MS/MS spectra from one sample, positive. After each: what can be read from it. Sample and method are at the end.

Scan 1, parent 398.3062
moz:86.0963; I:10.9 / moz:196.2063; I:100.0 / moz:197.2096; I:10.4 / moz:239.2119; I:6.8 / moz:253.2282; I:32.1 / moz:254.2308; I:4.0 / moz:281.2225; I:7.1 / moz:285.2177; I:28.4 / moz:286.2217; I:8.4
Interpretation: Low-mass fragments fit 86.0963 C5H12N+. Ranked ion formulas (unconfirmed): C21H40N3O4+ (score 0.09, explains 78%). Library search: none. Elutes at 29.6 min.

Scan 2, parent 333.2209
moz:72.0805; I:4.4; label:C4H10N+ / moz:119.0732; I:4.1 / moz:136.0765; I:5.0; label:C8H10NO+ / moz:186.1499; I:4.9; label:C10H20NO2+ / moz:188.1435; I:29.8; label:C13H18N+ / moz:206.1541; I:4.7; label:C13H20NO+ / moz:234.1494; I:100.0; label:C14H20NO2+ / moz:235.1526; I:21.1 / moz:331.2099; I:8.2
Interpretation: Likely formula C19H28N2O3 ([M+H]+, ion C19H29N2O3+). Class: Carboxylic acids and derivatives. Elutes at 29.6 min.
Structure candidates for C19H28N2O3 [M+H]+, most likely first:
- CC(C)CC(NC(Cc1ccccc1)C(=O)O)C(=O)N1CCCC1 (in silico), p=0.15
- CC(C)CC(NC(Cc1ccccc1)C(=O)N1CCCC1)C(=O)O (in silico), p=0.03
- not listed, p=0.82

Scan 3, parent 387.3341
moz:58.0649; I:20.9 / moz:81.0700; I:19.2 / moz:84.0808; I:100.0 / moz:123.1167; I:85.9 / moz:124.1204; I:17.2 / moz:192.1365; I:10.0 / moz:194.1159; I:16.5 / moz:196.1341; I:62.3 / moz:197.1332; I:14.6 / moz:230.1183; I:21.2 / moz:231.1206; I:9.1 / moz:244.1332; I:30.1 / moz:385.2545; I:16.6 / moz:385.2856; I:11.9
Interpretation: Low-mass fragments fit 123.1167 C9H15+, 84.0808 C5H10N+, 81.0700 C6H9+, 58.0649 C3H8N+. Commonly read as 84.0808 (lysine or pipecolate immonium), though other structures fit. No formula scored well. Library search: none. Elutes at 29.6 min.

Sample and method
MS platform: maXis
Preparation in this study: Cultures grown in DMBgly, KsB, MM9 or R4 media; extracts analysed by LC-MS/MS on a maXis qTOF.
Run type: medium control
Medium: MM9
Title: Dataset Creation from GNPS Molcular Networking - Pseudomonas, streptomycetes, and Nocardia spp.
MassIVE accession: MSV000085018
